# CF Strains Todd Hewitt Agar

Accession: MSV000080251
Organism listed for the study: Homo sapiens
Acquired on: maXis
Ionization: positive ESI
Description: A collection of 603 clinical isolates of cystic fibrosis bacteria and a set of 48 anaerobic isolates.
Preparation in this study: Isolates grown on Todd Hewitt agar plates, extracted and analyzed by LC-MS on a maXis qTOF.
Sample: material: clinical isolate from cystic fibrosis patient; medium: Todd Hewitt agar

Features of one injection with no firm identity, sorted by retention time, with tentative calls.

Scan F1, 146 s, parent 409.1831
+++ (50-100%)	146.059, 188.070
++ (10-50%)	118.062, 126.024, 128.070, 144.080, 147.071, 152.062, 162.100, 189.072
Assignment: C22H25N4O4+; most likely C22H24N4O4 as [M+H]+. No structure assigned. A better scan would help confirm this.
Annotated peaks: 188.070 = C11H10NO2+ | 146.059 = C9H8NO+ | 144.080 = C10H10N+ | 128.070 = C6H10NO2+

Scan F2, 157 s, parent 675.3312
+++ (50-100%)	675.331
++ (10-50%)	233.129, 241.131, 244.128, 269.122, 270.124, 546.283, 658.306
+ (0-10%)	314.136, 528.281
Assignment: Neutral losses: NH3 to 658.306. No formula scored well. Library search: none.

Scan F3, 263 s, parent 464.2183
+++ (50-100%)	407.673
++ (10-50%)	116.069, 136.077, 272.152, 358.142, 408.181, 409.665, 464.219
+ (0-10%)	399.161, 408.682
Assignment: By mass alone: 136.077 C8H10NO+, 116.069 C5H10NO2+. No formula scored well. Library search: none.

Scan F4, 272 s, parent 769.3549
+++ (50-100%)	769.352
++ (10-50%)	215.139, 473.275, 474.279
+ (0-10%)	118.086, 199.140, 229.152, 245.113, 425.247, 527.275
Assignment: C39H50N6NaO9+; most likely C39H50N6O9 as [M+Na]+. No structure assigned. This ion alone may not settle the call.
Annotated peaks: 769.352 = C39H50N6NaO9+ precursor | 199.140 = C8H20N2NaO2+ | 118.086 = C5H12NO2+

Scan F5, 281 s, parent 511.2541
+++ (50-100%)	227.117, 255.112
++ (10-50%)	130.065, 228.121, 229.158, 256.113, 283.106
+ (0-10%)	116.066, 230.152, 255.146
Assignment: C27H35N4O6+; most likely C27H34N4O6 as [M+H]+. No structure assigned. A better scan would help confirm this.
Annotated peaks: 283.106 = C16H15N2O3+ | 255.112 = C15H15N2O2+ | 230.152 = C15H20NO+ | 229.158 = C16H21O+ | 227.117 = C14H15N2O+ | 130.065 = C9H8N+

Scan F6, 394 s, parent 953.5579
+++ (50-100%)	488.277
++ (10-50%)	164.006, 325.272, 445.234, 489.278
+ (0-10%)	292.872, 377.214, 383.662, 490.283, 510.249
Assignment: Probably LPE 17:1, C22H44NO7P, as [2M+Na]+. This ion alone may not settle the call.

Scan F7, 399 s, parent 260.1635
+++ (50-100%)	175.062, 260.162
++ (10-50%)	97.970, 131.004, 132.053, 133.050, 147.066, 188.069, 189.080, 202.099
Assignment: Ion formula C16H22NO2+; adduct and structure open. A better scan would help confirm this. Some main peaks are unassigned, so the spectrum may be mixed.

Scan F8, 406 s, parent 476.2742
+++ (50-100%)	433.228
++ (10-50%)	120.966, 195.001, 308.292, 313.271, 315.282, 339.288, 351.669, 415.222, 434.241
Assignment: A weak lead: LPE 16:0, C21H44NO7P, [M+Na]+.
Annotated peaks: 433.228 = C19H39NaO7P+ loss of C2H5N | 415.222 = C19H37NaO6P+ loss of C2H7NO | 339.288 = C19H40NaO3+ loss of C2H4NO4P | 313.271 = C19H37O3+ loss of C2H7NNaO4P | 195.001 = C3H9NaO6P+

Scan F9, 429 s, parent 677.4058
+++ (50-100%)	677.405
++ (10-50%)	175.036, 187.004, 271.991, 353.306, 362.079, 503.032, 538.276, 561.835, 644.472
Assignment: Ion formula probably C34H61O13+. A better scan would help confirm this. Some main peaks are unassigned, so the spectrum may be mixed.

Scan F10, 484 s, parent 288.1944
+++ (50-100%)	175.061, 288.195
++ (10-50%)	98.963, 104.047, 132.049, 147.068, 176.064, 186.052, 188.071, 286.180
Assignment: Ion formula probably C18H26NO2+. Some main peaks are unassigned, so the spectrum may be mixed.

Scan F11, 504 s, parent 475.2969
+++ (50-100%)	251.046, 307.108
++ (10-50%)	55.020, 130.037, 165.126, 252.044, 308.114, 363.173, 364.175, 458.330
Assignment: Ion formula probably C28H44O4P+. Class: Organic phosphoric acids and derivatives.
Annotated peaks: 363.173 = C20H28O4P+ loss of C8H16 | 307.108 = C16H20O4P+ loss of C12H24 | 251.046 = C12H12O4P+ | 165.126 = C11H17O+
Candidates for C28H43O4P [M+H]+, with the chance of each: CC(C)(C)CC(C)(C)c1ccc(OP(=O)(O)Oc2ccc(C(C)(C)CC(C)(C)C)cc2)cc1 (0.30) | bis(4-tert-butylphenyl) 2-ethylhexyl phosphate, CCCCC(CC)COP(=O)(Oc1ccc(C(C)(C)C)cc1)Oc1ccc(C(C)(C)C)cc1 (0.24) | 2-hexyldecyl diphenyl phosphate, CCCCCCCCC(CCCCCC)COP(=O)(Oc1ccccc1)Oc1ccccc1 (0.06) | other (0.40)

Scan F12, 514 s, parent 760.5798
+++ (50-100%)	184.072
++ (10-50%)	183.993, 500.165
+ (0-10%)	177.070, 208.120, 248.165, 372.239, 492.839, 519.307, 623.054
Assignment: Probably PC 34:1, C42H82NO8P, as [M+H]+.
Annotated peaks: 519.307 = C26H48O8P+ | 248.165 = C15H22NO2+ | 184.072 = C5H15NO4P+ | 177.070 = C14H9+

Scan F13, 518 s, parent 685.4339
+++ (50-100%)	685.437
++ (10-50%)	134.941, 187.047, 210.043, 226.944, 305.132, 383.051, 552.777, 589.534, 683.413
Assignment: Ion formula C42H63NaO4P+; adduct and structure open. This ion alone may not settle the call.

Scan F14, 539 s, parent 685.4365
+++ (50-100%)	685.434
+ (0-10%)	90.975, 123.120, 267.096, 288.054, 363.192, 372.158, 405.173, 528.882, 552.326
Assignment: Ion formula C42H63NaO4P+; adduct and structure open. This ion alone may not settle the call.

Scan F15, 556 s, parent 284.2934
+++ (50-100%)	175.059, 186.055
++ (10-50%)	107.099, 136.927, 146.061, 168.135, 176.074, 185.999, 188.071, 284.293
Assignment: Ion formula probably C18H38NO+. A better scan would help confirm this. Some main peaks are unassigned, so the spectrum may be mixed.

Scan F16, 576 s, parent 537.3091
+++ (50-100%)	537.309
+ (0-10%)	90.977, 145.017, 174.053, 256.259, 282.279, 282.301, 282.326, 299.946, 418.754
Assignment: Ion formula probably C31H47NaO4P+. This ion alone may not settle the call.

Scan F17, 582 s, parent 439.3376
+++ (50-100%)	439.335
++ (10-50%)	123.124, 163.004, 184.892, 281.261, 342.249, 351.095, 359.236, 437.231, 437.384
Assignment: Ion formula probably C24H48NaO5+. This ion alone may not settle the call.

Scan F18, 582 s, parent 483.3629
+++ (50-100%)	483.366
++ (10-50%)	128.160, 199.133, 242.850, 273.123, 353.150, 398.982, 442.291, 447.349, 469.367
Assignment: Ion formula probably C26H52NaO6+. This ion alone may not settle the call.

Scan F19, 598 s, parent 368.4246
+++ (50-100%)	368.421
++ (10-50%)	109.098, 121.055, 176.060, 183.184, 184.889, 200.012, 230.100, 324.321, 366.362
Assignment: Ion formula probably C25H54N+. A better scan would help confirm this. Some main peaks are unassigned, so the spectrum may be mixed.

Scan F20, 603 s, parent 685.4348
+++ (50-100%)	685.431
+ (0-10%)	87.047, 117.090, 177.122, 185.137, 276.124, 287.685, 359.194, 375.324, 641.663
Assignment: Ion formula probably C42H63NaO4P+. This ion alone may not settle the call.

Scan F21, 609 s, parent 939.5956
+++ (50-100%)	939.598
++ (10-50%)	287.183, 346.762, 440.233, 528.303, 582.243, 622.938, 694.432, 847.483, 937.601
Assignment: Ion formula probably C56H84NaO10+. This ion alone may not settle the call.

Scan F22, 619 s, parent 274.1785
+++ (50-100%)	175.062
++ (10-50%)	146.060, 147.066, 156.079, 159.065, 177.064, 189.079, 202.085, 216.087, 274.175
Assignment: C17H24NO2+; most likely C17H23NO2 as [M+H]+. No structure assigned.

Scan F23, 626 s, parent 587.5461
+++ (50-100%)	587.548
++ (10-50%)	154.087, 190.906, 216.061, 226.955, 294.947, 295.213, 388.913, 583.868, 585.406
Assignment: Ion formula probably C36H72N2NaO2+. This ion alone may not settle the call. Some main peaks are unassigned, so the spectrum may be mixed.

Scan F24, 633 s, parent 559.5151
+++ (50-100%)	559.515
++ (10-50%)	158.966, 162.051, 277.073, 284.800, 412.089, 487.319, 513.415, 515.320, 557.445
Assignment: Ion formula probably C34H68N2NaO2+. This ion alone may not settle the call. Some main peaks are unassigned, so the spectrum may be mixed.

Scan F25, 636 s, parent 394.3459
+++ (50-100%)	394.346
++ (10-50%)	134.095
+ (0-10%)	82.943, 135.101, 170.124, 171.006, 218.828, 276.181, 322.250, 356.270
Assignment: [M+H]+ of C28H43N; a weak lead is DODPA, CC(C)(C)CC(C)(C)c1ccc(Nc2ccc(C(C)(C)CC(C)(C)C)cc2)cc1 or something close to it.

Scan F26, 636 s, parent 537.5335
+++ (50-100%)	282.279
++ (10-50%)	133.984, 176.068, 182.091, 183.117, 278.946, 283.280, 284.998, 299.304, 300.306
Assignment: Ion formula probably C34H69N2O2+. Some main peaks are unassigned, so the spectrum may be mixed.

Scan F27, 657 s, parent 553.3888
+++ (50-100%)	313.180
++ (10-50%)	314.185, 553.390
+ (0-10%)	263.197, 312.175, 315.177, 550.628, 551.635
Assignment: Ion formula probably C30H58NaO5S+.
Annotated peaks: 553.390 = C30H58NaO5S+ precursor | 263.197 = C15H28NaO2+
Candidates for C30H58O5S [M+Na]+, with the chance of each: Didodecyl 3,3'-sulphinylbispropionate, CCCCCCCCCCCCOC(=O)CC[S+]([O-])CCC(=O)OCCCCCCCCCCCC (0.35) | other (0.65)

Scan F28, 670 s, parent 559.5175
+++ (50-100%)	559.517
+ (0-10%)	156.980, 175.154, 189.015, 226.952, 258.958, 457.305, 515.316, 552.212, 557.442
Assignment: Ion formula probably C34H68N2NaO2+. This ion alone may not settle the call.

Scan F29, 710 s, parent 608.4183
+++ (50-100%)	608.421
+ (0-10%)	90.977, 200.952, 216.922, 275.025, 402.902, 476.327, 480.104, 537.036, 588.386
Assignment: Ion formula probably C36H60NNaO3P+. This ion alone may not settle the call.

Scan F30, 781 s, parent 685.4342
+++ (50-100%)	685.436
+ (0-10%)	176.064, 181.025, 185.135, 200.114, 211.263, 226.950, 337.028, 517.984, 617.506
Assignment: Ion formula C42H63NaO4P+; adduct and structure open. This ion alone may not settle the call.

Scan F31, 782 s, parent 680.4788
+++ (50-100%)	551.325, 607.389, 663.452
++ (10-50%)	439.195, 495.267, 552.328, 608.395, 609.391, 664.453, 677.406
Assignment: Ion formula probably C42H67NO4P+.
Annotated peaks: 663.452 = C42H64O4P+ loss of NH3 | 607.389 = C38H56O4P+ loss of C4H11N | 551.325 = C34H48O4P+ loss of C8H19N | 495.267 = C30H40O4P+ loss of C12H27N
Candidates for C42H63O4P [M+NH4]+, with the chance of each: Tris(2,4-di-tert-butylphenyl)phosphate, CC(C)(C)c1ccc(OP(=O)(Oc2ccc(C(C)(C)C)cc2C(C)(C)C)Oc2ccc(C(C)(C)C)cc2C(C)(C)C)c(C(C)(C)C)c1 (0.30) | other (0.70)

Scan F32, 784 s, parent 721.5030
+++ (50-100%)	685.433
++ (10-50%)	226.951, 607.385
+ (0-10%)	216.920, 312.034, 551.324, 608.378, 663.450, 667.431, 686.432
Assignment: Ion formula probably C38H74O10P+. A better scan would help confirm this. Some main peaks are unassigned, so the spectrum may be mixed.

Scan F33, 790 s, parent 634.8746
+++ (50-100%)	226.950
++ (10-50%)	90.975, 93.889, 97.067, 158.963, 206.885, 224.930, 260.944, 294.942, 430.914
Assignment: Likely inorganic or metal-containing ion. A better scan would help confirm this.

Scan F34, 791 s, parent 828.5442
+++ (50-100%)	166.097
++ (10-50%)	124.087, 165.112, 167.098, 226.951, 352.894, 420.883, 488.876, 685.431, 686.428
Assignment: No formula scored well. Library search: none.

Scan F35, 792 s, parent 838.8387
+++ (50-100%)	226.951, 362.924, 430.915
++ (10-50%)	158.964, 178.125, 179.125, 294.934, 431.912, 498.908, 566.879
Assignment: Probably not a sample metabolite as such: salt cluster ion, C12H12O24Na13+. A better scan would help confirm this.
